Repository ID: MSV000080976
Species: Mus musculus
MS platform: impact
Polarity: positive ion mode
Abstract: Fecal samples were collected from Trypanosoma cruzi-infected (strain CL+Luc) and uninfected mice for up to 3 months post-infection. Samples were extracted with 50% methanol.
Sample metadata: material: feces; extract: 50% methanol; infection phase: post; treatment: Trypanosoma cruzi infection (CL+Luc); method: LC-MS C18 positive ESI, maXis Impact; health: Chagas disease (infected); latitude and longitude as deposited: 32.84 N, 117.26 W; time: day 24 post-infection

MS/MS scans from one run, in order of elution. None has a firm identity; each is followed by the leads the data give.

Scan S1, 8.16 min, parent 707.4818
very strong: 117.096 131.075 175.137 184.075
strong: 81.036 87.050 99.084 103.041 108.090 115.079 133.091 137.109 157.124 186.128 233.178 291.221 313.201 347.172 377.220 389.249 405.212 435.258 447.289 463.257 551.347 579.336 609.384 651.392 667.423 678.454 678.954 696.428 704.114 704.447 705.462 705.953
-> Not annotated.

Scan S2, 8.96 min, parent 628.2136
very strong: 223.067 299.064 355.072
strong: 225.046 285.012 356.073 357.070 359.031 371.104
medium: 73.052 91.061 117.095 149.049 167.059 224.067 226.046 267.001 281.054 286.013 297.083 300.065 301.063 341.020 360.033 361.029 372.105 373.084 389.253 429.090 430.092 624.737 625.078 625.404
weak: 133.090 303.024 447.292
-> Likely siloxane background ion. This scan alone may not settle the call. (p = 0.93)

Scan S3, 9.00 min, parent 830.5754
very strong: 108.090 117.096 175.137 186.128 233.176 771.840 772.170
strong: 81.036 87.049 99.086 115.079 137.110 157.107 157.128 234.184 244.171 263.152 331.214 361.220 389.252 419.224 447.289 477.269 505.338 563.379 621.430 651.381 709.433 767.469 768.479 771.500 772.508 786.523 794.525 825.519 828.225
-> Losses from the precursor: C3H9N to 771.500.

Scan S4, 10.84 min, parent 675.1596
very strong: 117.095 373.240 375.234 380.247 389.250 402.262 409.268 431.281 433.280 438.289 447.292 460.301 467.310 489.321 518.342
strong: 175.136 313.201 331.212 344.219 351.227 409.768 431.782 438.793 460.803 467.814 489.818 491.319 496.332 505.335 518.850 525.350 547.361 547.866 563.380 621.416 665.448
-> No confident match or formula.
